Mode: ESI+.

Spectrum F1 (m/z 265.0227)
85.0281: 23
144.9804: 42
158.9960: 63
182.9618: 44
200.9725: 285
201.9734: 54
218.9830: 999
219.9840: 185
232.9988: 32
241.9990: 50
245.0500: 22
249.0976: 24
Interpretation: Tentative formulas, best first: C6H9N4O6S+ (56% of fragment height). tR 352 s.

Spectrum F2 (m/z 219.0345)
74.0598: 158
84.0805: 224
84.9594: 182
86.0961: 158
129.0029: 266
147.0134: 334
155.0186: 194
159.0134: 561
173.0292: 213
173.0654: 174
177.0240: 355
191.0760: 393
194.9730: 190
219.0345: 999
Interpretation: Precursor loses C2H2O to 177.0240, CH2O2 to 173.0292, C2H4O2 to 159.0134, CH2O2 + H2O to 155.0186. tR 352 s.

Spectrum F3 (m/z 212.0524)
57.0697: 242 (C4H9+ (C3H2NNaO5 lost))
60.0442: 186 (C2H6NO+ (C5H5NaO4 lost))
69.0697: 108 (C5H9+ (C2H2NNaO5 lost))
70.0649: 225 (C4H8N+ (C3H3NaO5 lost))
73.0282: 275 (C3H5O2+ (C4H6NNaO3 lost))
85.0282: 175 (C4H5O2+ (C3H6NNaO3 lost))
86.0961: 132
110.0709: 213
143.0184: 121
144.0651: 999 (C6H10NO3+ (CHNaO2 lost))
185.0402: 135
188.0763: 200
200.0437: 134
212.0521: 238 (C7H11NNaO5+ (precursor))
Interpretation: Ion C7H11NNaO5+, likely [M+Na]+ of C7H11NO5; structure open. This scan alone may not settle the call. Estimated probability 0.81. tR 352 s.

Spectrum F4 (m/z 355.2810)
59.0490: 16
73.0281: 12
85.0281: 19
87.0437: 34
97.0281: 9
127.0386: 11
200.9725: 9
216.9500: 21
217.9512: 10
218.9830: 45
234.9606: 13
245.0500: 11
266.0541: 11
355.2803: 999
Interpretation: Low-mass fragments fit 127.0386 C6H7O3+, 97.0281 C5H5O2+, 87.0437 C4H7O2+, 85.0281 C4H5O2+, 73.0281 C3H5O2+, 59.0490 C3H7O+. tR 352 s.

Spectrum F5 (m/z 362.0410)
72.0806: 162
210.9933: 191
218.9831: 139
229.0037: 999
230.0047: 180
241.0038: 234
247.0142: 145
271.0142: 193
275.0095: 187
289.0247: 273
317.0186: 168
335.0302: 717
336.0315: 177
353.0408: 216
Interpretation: Tentative formulas, best first: C17H13ClNO6+ (70% of fragment height). Precursor loses HCN to 335.0302. Low-mass fragments fit 72.0806 C4H10N+. tR 352 s.

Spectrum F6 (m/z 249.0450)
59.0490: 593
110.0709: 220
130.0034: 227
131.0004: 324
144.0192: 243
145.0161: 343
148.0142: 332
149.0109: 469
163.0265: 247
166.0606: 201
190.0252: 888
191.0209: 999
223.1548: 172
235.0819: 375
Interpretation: No confident match or formula. tR 352 s.

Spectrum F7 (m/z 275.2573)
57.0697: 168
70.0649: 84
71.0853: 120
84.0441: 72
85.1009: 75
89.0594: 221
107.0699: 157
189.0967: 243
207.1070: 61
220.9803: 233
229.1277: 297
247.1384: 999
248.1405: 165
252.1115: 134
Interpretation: Ion C16H35O3+, likely [M+H]+ of C16H34O3; structure open. Some main peaks are unassigned, so the spectrum may be mixed. tR 352 s.

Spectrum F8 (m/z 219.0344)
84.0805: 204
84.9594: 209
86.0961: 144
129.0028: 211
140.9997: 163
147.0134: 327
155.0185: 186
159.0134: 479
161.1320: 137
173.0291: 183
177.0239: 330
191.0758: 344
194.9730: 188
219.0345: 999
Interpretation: Precursor loses C2H2O to 177.0239, CH2O2 to 173.0291, C2H4O2 to 159.0134, CH2O2 + H2O to 155.0185. tR 353 s.

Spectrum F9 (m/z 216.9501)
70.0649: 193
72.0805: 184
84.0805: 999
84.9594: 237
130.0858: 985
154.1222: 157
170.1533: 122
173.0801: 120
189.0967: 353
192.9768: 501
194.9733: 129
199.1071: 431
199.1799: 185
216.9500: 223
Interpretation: Not annotated. tR 353 s.

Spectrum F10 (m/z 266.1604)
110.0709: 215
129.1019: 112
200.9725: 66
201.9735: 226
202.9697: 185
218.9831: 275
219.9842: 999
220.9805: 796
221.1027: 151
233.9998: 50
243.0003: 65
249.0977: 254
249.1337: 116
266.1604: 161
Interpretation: Precursor loses NH3 to 249.1337, C2H7N to 221.1027. Low-mass fragments fit 129.1019 C6H13N2O+, 110.0709 C5H8N3+. Possible markers: 110.0709 (histidine immonium). tR 353 s.

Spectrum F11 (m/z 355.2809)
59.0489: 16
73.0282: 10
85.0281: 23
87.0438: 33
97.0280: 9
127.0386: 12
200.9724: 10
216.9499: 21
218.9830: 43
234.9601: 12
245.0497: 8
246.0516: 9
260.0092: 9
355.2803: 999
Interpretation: Low-mass fragments fit 127.0386 C6H7O3+, 97.0280 C5H5O2+, 87.0438 C4H7O2+, 85.0281 C4H5O2+, 73.0282 C3H5O2+, 59.0489 C3H7O+. tR 353 s.

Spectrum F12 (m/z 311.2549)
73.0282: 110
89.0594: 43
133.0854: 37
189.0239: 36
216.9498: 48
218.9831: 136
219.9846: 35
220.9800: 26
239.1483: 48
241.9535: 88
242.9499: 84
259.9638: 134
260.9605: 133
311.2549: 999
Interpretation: Best ion formula, uncertain: C17H36NaO3+. This ion alone may not settle the call. tR 353 s.

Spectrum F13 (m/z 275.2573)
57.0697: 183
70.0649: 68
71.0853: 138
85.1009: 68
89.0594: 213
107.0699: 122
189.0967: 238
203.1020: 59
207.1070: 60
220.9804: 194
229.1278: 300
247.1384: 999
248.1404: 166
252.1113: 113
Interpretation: Ion C16H35O3+, likely [M+H]+ of C16H34O3; structure open. Some main peaks are unassigned, so the spectrum may be mixed. tR 353 s.

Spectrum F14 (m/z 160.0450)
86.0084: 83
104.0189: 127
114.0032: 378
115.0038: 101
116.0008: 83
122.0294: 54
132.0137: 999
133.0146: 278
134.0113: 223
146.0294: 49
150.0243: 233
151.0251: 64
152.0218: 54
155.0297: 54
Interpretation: Precursor loses C2H4 to 132.0137, C2H6O to 114.0032. tR 353 s.

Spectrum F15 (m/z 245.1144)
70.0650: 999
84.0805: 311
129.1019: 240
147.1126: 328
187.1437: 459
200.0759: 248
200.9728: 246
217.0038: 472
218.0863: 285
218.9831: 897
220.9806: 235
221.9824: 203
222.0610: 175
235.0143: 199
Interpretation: Low-mass fragments fit 147.1126 C6H15N2O2+, 129.1019 C6H13N2O+, 84.0805 C5H10N+, 70.0650 C4H8N+. Possible markers: 84.0805 (lysine or pipecolate immonium), 70.0650 (proline immonium). tR 354 s.

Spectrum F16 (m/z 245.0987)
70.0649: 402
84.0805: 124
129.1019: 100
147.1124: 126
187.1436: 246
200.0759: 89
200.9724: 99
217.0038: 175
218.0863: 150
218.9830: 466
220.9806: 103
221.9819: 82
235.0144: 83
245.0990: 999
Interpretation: Low-mass fragments fit 129.1019 C6H13N2O+, 84.0805 C5H10N+. Possible markers: 84.0805 (lysine or pipecolate immonium). tR 354 s.

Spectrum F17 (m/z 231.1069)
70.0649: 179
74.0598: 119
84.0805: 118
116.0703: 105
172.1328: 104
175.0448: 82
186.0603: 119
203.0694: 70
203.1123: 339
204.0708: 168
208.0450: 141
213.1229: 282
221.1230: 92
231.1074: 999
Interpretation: Precursor loses CO to 203.1123, C4H8 to 175.0448. Low-mass fragments fit 116.0703 C5H10NO2+, 74.0598 C3H8NO+, 70.0649 C4H8N+. Possible markers: 70.0649 (proline immonium). tR 354 s.

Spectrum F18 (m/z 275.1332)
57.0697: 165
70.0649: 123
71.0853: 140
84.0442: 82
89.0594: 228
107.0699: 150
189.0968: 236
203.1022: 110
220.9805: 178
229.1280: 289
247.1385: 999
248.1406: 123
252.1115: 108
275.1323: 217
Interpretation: Tentative formulas, best first: C10H19N4O5+ (68% of fragment height). Precursor loses CO to 247.1385, CH2O2 to 229.1280. Low-mass fragments fit 107.0699 C4H11O3+, 84.0442 C4H6NO+, 71.0853 C5H11+, 70.0649 C4H8N+, 57.0697 C4H9+. tR 354 s.

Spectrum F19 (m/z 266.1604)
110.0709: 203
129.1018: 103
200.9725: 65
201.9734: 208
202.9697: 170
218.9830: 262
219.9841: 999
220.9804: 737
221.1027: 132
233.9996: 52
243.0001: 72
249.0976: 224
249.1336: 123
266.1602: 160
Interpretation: Precursor loses NH3 to 249.1336, C2H7N to 221.1027. Low-mass fragments fit 129.1018 C6H13N2O+, 110.0709 C5H8N3+. Possible markers: 110.0709 (histidine immonium). tR 354 s.

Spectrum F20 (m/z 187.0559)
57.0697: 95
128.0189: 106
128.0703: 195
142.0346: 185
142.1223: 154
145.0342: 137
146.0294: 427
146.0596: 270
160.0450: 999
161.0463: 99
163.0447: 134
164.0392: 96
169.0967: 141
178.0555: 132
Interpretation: Precursor loses HCN to 160.0450, CH3NO to 142.0346. Low-mass fragments fit 57.0697 C4H9+. tR 354 s.

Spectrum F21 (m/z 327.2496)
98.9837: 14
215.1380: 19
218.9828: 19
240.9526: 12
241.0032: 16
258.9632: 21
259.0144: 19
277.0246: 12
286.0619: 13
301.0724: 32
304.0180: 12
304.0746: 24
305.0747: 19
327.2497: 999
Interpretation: No annotation. tR 355 s.

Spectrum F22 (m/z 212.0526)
57.0697: 197 (C4H9+ (C3H2NNaO5 lost))
60.0443: 215 (C2H6NO+ (C5H5NaO4 lost))
70.0649: 226 (C4H8N+ (C3H3NaO5 lost))
73.0282: 335 (C3H5O2+ (C4H6NNaO3 lost))
85.0281: 141 (C4H5O2+ (C3H6NNaO3 lost))
86.0961: 116
110.0709: 183
143.0184: 149
144.0651: 999 (C6H10NO3+ (CHNaO2 lost))
156.0763: 128
161.0287: 115
185.0403: 143
188.0762: 226
212.0524: 289 (C7H11NNaO5+ (precursor))
Interpretation: Ion C7H11NNaO5+, likely [M+Na]+ of C7H11NO5; structure open. This scan alone may not settle the call. Estimated probability 0.74. tR 355 s.

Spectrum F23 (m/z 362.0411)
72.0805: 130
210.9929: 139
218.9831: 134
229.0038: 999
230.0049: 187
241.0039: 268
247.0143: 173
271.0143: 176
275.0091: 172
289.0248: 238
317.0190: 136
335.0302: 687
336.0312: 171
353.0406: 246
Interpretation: Precursor loses HCN to 335.0302, CH3NO to 317.0190. Low-mass fragments fit 72.0805 C4H10N+. tR 355 s.

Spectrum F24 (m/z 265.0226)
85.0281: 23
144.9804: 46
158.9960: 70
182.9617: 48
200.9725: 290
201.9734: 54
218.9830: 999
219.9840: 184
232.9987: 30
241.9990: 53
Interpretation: Tentative formulas, best first: C6H9N4O6S+ (51% of fragment height). tR 355 s.

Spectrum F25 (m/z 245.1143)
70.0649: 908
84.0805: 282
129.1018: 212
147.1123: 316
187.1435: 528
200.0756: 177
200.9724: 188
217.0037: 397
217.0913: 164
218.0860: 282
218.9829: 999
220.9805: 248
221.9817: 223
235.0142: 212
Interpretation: Low-mass fragments fit 147.1123 C6H15N2O2+, 129.1018 C6H13N2O+, 84.0805 C5H10N+, 70.0649 C4H8N+. Possible markers: 84.0805 (lysine or pipecolate immonium), 70.0649 (proline immonium). tR 355 s.

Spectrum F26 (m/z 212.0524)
57.0697: 201 (C4H9+ (C3H2NNaO5 lost))
60.0442: 214 (C2H6NO+ (C5H5NaO4 lost))
70.0649: 185 (C4H8N+ (C3H3NaO5 lost))
73.0282: 303 (C3H5O2+ (C4H6NNaO3 lost))
85.0281: 177 (C4H5O2+ (C3H6NNaO3 lost))
86.0961: 115
110.0709: 208
143.0185: 170
144.0651: 999 (C6H10NO3+ (CHNaO2 lost))
156.0763: 145
185.0402: 185
188.0762: 218
203.0397: 127
212.0525: 232 (C7H11NNaO5+ (precursor))
Interpretation: Ion C7H11NNaO5+, likely [M+Na]+ of C7H11NO5; structure open. This scan alone may not settle the call. Estimated probability 0.81. tR 356 s.

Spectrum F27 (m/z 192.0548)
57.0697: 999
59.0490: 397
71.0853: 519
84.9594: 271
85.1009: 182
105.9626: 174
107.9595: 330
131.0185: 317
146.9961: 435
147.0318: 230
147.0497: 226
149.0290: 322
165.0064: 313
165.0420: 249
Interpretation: Precursor loses C2H7N to 146.9961. Low-mass fragments fit 59.0490 C3H7O+, 57.0697 C4H9+. tR 356 s.

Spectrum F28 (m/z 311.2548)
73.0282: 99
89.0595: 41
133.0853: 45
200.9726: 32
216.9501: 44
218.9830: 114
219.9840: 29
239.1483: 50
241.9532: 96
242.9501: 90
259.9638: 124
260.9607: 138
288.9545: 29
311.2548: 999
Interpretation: Low-mass fragments fit 133.0853 C6H13O3+, 89.0595 C4H9O2+, 73.0282 C3H5O2+. Possible markers: 133.0853 (polyethylene glycol unit), 89.0595 (polyethylene glycol unit). tR 356 s.

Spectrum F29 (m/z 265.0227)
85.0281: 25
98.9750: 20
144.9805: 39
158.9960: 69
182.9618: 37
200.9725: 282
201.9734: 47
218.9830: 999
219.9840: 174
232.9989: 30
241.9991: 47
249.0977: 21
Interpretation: Tentative formulas, best first: C6H9N4O6S+ (53% of fragment height). tR 356 s.

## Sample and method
Organism or sample type: Archangium primigenium
Mass spectrometer: Orbitrap Fusion
This injection: method: Orbitrap Fusion
Study: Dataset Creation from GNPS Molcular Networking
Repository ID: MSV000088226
